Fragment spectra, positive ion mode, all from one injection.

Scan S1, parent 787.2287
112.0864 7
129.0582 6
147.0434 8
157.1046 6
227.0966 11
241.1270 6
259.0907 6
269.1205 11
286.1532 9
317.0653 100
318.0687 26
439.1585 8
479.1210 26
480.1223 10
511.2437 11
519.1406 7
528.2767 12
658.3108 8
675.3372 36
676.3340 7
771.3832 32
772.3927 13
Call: Tentatively COc1cc(-c2oc3cc(OC4OC(CO)C(O)C(O)C4O)cc(O)c3c(=O)c2OC2OC(CO)C(O)C(O)C2OC2OC(C)C(O)C(O)C2O)ccc1O or a related isomer (C34H42O21, [M+H]+). RT = 3.6 min

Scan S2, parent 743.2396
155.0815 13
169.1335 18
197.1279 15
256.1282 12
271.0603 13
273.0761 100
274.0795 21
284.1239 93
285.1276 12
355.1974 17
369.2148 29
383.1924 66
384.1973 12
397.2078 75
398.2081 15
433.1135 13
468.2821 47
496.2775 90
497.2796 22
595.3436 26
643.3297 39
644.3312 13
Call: Ion formula probably C33H43O19+. This scan alone may not settle the call. RT = 3.6 min

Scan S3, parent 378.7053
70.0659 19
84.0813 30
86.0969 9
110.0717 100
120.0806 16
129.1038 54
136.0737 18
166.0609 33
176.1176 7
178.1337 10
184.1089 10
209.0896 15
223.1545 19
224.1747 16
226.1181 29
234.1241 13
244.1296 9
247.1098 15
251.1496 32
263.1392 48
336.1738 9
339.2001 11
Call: Fragments with one fitting formula: 120.0806 C8H10N+, 110.0717 C5H8N3+, 86.0969 C5H12N+, 84.0813 C5H10N+. Often a marker: 120.0806 (phenylalanine immonium), 110.0717 (histidine immonium), 84.0813 (lysine or pipecolate immonium); isomers are possible. Formula: undetermined. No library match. RT = 3.7 min

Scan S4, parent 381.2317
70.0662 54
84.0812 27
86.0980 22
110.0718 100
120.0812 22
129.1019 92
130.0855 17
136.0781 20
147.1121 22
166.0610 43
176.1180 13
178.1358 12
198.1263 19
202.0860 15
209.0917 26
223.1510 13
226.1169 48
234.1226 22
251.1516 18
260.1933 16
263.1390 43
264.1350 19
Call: Fragments with one fitting formula: 129.1019 C6H13N2O+, 120.0812 C8H10N+, 84.0812 C5H10N+. Often a marker: 120.0812 (phenylalanine immonium), 84.0812 (lysine or pipecolate immonium); isomers are possible. Formula: undetermined. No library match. RT = 3.7 min

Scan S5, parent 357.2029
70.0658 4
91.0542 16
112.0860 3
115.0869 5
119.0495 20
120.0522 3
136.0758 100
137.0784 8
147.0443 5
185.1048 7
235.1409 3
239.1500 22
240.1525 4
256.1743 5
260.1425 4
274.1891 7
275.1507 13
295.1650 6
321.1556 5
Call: Fragments with one fitting formula: 136.0758 C8H10NO+, 91.0542 C7H7+. Often a marker: 136.0758 (tyrosine immonium), 91.0542 (benzyl or tropylium); isomers are possible. Ranked ion formulas (unconfirmed): C18H33N2OS2+ (41% of fragment height). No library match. RT = 3.7 min

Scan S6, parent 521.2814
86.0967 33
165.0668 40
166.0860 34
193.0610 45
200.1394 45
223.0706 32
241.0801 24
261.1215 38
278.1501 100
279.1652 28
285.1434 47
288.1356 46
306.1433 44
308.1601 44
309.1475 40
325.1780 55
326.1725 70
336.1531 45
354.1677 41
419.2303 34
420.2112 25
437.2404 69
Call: Ion formula probably C22H41N4O10+. Another ion of the same compound would help confirm this. (p = 0.79). RT = 3.7 min.
Peak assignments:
437.2404 = C21H33N4O6+ (CH8O4 lost)
420.2112 = C18H32N2O9+•
419.2303 = C21H31N4O5+ (CH10O5 lost)
354.1677 = C18H26O7+•
326.1725 = C17H26O6+•
325.1780 = C19H23N3O2+•
278.1501 = C14H20N3O3+
223.0706 = C10H11N2O4+
200.1394 = C9H18N3O2+
193.0610 = C9H9N2O3+
166.0860 = C9H12NO2+
165.0668 = C8H9N2O2+
86.0967 = C5H12N+

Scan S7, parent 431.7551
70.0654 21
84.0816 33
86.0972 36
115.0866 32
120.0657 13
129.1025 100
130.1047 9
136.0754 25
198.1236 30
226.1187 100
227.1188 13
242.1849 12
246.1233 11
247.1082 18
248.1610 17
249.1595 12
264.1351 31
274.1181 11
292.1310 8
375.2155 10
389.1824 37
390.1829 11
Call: Fragments with one fitting formula: 136.0754 C8H10NO+, 129.1025 C6H13N2O+, 120.0657 C4H10NO3+, 115.0866 C5H11N2O+, 70.0654 C4H8N+. Often a marker: 136.0754 (tyrosine immonium), 70.0654 (proline immonium); isomers are possible. Formula: undetermined. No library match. RT = 3.7 min

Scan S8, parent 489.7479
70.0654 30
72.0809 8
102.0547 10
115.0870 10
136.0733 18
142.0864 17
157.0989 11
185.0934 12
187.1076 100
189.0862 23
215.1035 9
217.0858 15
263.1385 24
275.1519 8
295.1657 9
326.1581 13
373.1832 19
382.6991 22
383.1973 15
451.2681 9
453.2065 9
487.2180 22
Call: Fragments with one fitting formula: 142.0864 C7H12NO2+, 115.0870 C5H11N2O+, 102.0547 C4H8NO2+, 72.0809 C4H10N+, 70.0654 C4H8N+. Often a marker: 70.0654 (proline immonium); isomers are possible. Formula: undetermined. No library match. RT = 3.8 min

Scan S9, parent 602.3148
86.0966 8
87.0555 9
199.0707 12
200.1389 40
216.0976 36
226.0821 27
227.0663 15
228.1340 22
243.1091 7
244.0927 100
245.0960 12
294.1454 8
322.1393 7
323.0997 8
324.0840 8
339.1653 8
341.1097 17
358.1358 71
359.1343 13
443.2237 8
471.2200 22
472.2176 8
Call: Tentatively CC(C)CC(NC(=O)C(CC(C)C)NC(=O)C(CC(N)=O)NC(=O)C(CCC(=O)O)NC(=O)C(N)CC(N)=O)C(=O)O or a related isomer (C25H43N7O10, [M+H]+). (p = 0.52). RT = 3.8 min.
Peak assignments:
471.2200 = C19H31N6O8+ (C6H13NO2 lost)
443.2237 = C18H31N6O7+ (C7H13NO3 lost)
359.1343 = C16H23O9+
358.1358 = C13H20N5O7+
341.1097 = C13H17N4O7+
324.0840 = C14H10N7O3+
322.1393 = C15H20N3O5+
244.0927 = C9H14N3O5+
243.1091 = C9H15N4O4+
228.1340 = C10H18N3O3+
227.0663 = C9H11N2O5+
226.0821 = C9H12N3O4+
216.0976 = C8H14N3O4+
200.1389 = C9H18N3O2+
199.0707 = C8H11N2O4+
87.0555 = C3H7N2O+
86.0966 = C5H12N+
Chance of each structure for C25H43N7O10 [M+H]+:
CC(C)CC(NC(=O)C(CC(C)C)NC(=O)C(CC(N)=O)NC(=O)C(CCC(=O)O)NC(=O)C(N)CC(N)=O)C(=O)O, p=18%
CCC(C)C(NC(=O)C(CC(N)=O)NC(=O)C(CCC(=O)O)NC(=O)C(N)CC(N)=O)C(=O)NC(CC(C)C)C(=O)O (in silico), p=3%
none of these, p=79%

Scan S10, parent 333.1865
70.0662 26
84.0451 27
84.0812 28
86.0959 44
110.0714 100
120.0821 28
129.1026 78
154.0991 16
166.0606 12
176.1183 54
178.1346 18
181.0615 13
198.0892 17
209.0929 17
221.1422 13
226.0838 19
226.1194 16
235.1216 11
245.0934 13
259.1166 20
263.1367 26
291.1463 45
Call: Fragments with one fitting formula: 129.1026 C6H13N2O+, 110.0714 C5H8N3+, 86.0959 C5H12N+, 84.0812 C5H10N+. Often a marker: 110.0714 (histidine immonium), 86.0959 (leucine or isoleucine immonium), 84.0812 (lysine or pipecolate immonium); isomers are possible. Formula: undetermined. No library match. RT = 3.8 min

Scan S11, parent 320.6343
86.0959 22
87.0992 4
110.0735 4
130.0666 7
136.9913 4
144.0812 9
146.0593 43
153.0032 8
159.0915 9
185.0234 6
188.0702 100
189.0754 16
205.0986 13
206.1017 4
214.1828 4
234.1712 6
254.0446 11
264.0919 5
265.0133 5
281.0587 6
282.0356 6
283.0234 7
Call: Fragments with one fitting formula: 86.0959 C5H12N+. Often a marker: 86.0959 (leucine or isoleucine immonium); isomers are possible. Formula: undetermined. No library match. RT = 3.8 min

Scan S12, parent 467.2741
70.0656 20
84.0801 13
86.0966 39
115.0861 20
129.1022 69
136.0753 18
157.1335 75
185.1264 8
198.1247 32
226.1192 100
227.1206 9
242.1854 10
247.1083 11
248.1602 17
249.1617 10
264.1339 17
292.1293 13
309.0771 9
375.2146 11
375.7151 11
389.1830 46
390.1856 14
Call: Fragments with one fitting formula: 157.1335 C8H17N2O+, 136.0753 C8H10NO+, 129.1022 C6H13N2O+, 115.0861 C5H11N2O+, 86.0966 C5H12N+, 70.0656 C4H8N+. Often a marker: 136.0753 (tyrosine immonium), 86.0966 (leucine or isoleucine immonium), 70.0656 (proline immonium); isomers are possible. Formula: undetermined. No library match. RT = 3.8 min

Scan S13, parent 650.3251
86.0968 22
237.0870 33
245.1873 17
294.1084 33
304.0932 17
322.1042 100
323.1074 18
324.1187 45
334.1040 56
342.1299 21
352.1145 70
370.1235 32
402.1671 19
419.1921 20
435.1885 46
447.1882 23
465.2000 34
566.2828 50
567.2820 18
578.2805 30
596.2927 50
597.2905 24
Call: Ion formula probably C27H48N5O13+. Another ion of the same compound would help confirm this. (p = 0.90). RT = 3.8 min.
Peak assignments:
596.2927 = C27H42N5O10+ (3 H2O lost)
419.1921 = C19H31O10+
370.1235 = C15H20N3O8+
352.1145 = C15H18N3O7+
342.1299 = C14H20N3O7+
334.1040 = C15H16N3O6+
324.1187 = C14H18N3O6+
322.1042 = C14H16N3O6+
304.0932 = C14H14N3O5+
294.1084 = C13H16N3O5+
237.0870 = C11H13N2O4+
86.0968 = C5H12N+

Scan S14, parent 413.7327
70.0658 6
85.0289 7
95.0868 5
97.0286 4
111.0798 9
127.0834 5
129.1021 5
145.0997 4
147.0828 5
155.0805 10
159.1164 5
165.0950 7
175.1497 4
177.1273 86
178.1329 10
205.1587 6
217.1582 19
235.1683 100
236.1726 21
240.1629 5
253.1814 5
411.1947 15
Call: Fragments with one fitting formula: 159.1164 C12H15+, 129.1021 C6H13N2O+, 85.0289 C4H5O2+. Formula: undetermined. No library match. RT = 3.9 min

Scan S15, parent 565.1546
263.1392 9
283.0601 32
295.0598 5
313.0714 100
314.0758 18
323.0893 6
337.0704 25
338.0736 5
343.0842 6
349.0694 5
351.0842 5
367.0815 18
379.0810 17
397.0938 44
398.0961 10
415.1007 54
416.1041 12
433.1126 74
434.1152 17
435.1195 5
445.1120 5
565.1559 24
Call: Tentatively O=c1cc(-c2ccc(O)cc2)oc2c(C3OC(CO)C(O)C(O)C3OC3OC(CO)C(O)C3O)c(O)cc(O)c12 or a related isomer (C26H28O14, [M+H]+). (p = 0.52). RT = 3.9 min.
Peak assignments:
565.1559 = C26H29O14+ (precursor)
445.1120 = C22H21O10+ (C4H8O4 lost)
433.1126 = C21H21O10+ (C5H8O4 lost)
367.0815 = C20H15O7+ (C6H14O7 lost)
337.0704 = C19H13O6+
313.0714 = C17H13O6+
295.0598 = C17H11O5+
283.0601 = C16H11O5+
Chance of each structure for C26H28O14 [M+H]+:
Isovitexin 2''-O-arabinoside, O=c1cc(-c2ccc(O)cc2)oc2cc(O)c(C3OC(CO)C(O)C(O)C3OC3OCC(O)C(O)C3O)c(O)c12, p=10%
O=c1cc(-c2ccc(O)cc2)oc2c(C3OC(CO)C(O)C(O)C3OC3OCC(O)C(O)C3O)c(O)cc(O)c12, p=6%
O=c1cc(-c2ccc(O)cc2)oc2c(C3OC(CO)C(O)C(O)C3OC3OC(CO)C(O)C3O)c(O)cc(O)c12, p=4%
none of these, p=80%

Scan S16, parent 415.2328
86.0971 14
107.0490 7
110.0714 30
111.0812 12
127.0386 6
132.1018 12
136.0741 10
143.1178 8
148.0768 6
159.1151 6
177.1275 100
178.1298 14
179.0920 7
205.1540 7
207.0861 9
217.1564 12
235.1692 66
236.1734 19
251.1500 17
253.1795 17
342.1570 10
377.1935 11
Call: Mass differences fit C6H10O5 to 253.1795, C6H12O6 to 235.1692. Fragments with one fitting formula: 143.1178 C7H15N2O+, 132.1018 C6H14NO2+, 127.0386 C6H7O3+, 110.0714 C5H8N3+, 107.0490 C7H7O+. Often a marker: 110.0714 (histidine immonium); isomers are possible. Formula: undetermined. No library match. RT = 3.9 min

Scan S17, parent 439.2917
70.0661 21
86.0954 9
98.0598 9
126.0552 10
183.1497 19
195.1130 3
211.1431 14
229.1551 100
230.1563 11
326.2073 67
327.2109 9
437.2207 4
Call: C22H39N4O5+; most likely C22H38N4O5 as [M+H]+. No structure assigned. This scan alone may not settle the call. (p = 0.93). RT = 4.0 min.
Peak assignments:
326.2073 = C16H28N3O4+ (C6H11NO lost)
229.1551 = C11H21N2O3+
183.1497 = C10H19N2O+
126.0552 = C6H8NO2+
98.0598 = C5H8NO+
86.0954 = C5H12N+
70.0661 = C4H8N+
Chance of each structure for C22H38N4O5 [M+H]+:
CC(C)CC(N)C(=O)N1CCCC1C(=O)N1CCCC1C(=O)NC(CC(C)C)C(=O)O, p=11%
CCC(C)C(N)C(=O)N1CCCC1C(=O)N1CCCC1C(=O)NC(CC(C)C)C(=O)O (in silico), p=6%
CCC(C)C(N)C(=O)N1CCCC1C(=O)N1CCCC1C(=O)NC(C(=O)O)C(C)CC (in silico), p=5%
CCC(C)C(NC(=O)C1CCCN1C(=O)C1CCCN1C(=O)C(N)CC(C)C)C(=O)O (in silico), p=3%
none of these, p=75%

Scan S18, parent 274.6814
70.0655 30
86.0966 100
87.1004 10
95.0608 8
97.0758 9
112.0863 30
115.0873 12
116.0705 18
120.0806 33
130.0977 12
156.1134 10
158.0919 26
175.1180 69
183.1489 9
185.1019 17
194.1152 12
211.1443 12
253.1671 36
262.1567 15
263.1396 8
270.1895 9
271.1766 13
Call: Fragments with one fitting formula: 70.0655 C4H8N+. Often a marker: 70.0655 (proline immonium); isomers are possible. Formula: undetermined. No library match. RT = 4.0 min

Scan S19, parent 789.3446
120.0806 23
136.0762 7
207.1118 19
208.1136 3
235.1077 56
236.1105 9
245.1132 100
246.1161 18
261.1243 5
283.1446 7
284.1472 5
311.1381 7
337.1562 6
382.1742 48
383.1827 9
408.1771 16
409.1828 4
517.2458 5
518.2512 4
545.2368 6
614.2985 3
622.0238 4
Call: [M+H]+ of C40H48N6O11; probably CC(N)C(=O)NC(Cc1ccc(O)cc1)C(=O)NC(Cc1ccccc1)C(=O)NC(Cc1ccc(O)cc1)C(=O)N1CCCC1C(=O)NC(CCC(=O)O)C(=O)O or a near isomer. (p = 0.76). RT = 4.0 min.
Peak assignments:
408.1771 = C19H26N3O7+
383.1827 = C19H23N6O3+
283.1446 = C17H19N2O2+
261.1243 = C14H17N2O3+
245.1132 = C10H17N2O5+
235.1077 = C12H15N2O3+
207.1118 = C9H13N5O+•
136.0762 = C8H10NO+
120.0806 = C8H10N+
Chance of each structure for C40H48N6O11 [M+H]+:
CC(N)C(=O)NC(Cc1ccc(O)cc1)C(=O)NC(Cc1ccccc1)C(=O)NC(Cc1ccc(O)cc1)C(=O)N1CCCC1C(=O)NC(CCC(=O)O)C(=O)O, p=76%
none of these, p=24%

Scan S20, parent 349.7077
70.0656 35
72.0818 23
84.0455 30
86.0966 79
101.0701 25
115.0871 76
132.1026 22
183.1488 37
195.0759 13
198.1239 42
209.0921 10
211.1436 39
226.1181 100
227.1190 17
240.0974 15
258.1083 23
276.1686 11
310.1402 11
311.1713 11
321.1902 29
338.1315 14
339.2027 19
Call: Fragments with one fitting formula: 115.0871 C5H11N2O+, 86.0966 C5H12N+, 70.0656 C4H8N+. Often a marker: 86.0966 (leucine or isoleucine immonium), 70.0656 (proline immonium); isomers are possible. Formula: undetermined. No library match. RT = 4.0 min

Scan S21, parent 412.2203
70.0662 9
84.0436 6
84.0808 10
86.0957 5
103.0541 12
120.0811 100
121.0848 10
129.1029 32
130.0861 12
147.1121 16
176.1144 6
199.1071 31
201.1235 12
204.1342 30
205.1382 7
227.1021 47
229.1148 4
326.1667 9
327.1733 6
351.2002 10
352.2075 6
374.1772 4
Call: Fragments with one fitting formula: 130.0861 C6H12NO2+, 120.0811 C8H10N+, 103.0541 C8H7+, 84.0808 C5H10N+. Often a marker: 120.0811 (phenylalanine immonium); isomers are possible. Formula: undetermined. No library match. RT = 4.0 min

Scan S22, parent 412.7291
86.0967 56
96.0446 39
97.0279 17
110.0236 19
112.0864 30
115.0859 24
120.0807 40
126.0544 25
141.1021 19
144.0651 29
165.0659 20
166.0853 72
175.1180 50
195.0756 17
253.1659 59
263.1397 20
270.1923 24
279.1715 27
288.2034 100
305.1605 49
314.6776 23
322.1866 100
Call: Fragments with one fitting formula: 144.0651 C6H10NO3+, 141.1021 C7H13N2O+, 120.0807 C8H10N+, 112.0864 C5H10N3+, 110.0236 C5H4NO2+, 96.0446 C5H6NO+, 86.0967 C5H12N+. Often a marker: 120.0807 (phenylalanine immonium), 86.0967 (leucine or isoleucine immonium); isomers are possible. Formula: undetermined. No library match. RT = 4.1 min

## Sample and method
Source given for the study: food metagenome
Mass spectrometer: maXis
Preparation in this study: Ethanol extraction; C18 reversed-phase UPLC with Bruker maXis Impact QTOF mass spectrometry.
Extract: ethanol
Method: C18 RP-UPLC, Bruker maXis Impact QTOF
Material: food
Data set: ONR - Human Diet - QTOF
Tags: food
